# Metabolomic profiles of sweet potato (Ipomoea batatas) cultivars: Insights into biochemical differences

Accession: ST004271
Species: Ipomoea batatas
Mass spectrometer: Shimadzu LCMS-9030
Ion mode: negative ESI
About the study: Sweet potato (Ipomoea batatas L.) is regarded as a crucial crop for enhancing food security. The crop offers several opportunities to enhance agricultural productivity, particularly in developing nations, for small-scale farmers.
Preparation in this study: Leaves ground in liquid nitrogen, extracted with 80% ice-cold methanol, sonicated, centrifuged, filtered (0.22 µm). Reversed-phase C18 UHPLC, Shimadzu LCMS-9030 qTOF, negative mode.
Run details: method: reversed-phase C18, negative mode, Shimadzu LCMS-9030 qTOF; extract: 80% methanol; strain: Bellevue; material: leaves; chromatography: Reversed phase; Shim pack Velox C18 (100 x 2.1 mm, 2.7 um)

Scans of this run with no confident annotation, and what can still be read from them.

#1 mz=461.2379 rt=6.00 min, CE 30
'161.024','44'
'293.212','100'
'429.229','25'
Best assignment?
Best ion formula, uncertain: C22H37O10-. This scan alone may not settle the call.
Peak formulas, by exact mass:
293.212 = C18H29O3- (loss of C4H8O7)
161.024 = C9H5O3-

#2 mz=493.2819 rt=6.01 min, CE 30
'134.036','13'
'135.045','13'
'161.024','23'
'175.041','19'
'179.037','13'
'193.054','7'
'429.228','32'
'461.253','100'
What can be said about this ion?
Likely formula C27H42O8 ([M-H]-, ion C27H41O8-).
Peak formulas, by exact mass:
461.253 = C26H37O7- (loss of CH4O)
429.228 = C25H33O6- (loss of C2H8O2)
161.024 = C9H5O3-
135.045 = C8H7O2-
134.036 = C8H6O2-•

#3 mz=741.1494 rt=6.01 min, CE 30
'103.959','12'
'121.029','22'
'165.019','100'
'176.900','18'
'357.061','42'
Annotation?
[M-H]- of C38H30O16; best candidate, uncertain: O=C(O)c1ccc(C(=O)OCCOC(=O)c2ccc(C(=O)OCCOC(=O)c3ccc(C(=O)OCCOC(=O)c4ccc(C(=O)O)cc4)cc3)cc2)cc1. This scan alone may not settle the call.
Peak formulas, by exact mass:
357.061 = C18H13O8-
165.019 = C8H5O4-
121.029 = C7H5O2-
Ranked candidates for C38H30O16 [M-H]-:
O=C(O)c1ccc(C(=O)OCCOC(=O)c2ccc(C(=O)OCCOC(=O)c3ccc(C(=O)OCCOC(=O)c4ccc(C(=O)O)cc4)cc3)cc2)cc1 0.51
something else 0.49

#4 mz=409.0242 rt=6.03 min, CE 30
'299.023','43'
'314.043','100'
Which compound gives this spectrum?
Likely formula C17H14O10S ([M-H]-, ion C17H13O10S-). Class: Flavonoids.
Peak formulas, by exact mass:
314.043 = C16H10O7-•

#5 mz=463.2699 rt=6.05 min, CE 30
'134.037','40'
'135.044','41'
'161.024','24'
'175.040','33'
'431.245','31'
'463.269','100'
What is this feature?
Best ion formula, uncertain: C26H39O7-. This scan alone may not settle the call.
Peak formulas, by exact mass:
463.269 = precursor
431.245 = C25H35O6- (loss of CH4O)
175.040 = C10H7O3-
161.024 = C9H5O3-
135.044 = C8H7O2-
134.037 = C8H6O2-•

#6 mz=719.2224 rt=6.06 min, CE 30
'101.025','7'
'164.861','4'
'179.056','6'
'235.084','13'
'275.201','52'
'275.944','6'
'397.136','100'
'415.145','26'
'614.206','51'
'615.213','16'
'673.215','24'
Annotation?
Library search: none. No formula scored well. Low-mass fragments fit 101.025 C4H5O3-. The spectrum may be mixed.

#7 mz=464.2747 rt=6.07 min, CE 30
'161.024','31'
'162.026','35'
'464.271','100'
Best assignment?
Best ion formula, uncertain: C26H39O7-. What was isolated is the M+1 isotope of that ion.

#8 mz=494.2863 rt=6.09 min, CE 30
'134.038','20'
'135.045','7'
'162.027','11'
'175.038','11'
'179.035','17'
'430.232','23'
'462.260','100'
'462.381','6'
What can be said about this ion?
Best ion formula, uncertain: C27H41O8-. What was isolated is the M+1 isotope of that ion.
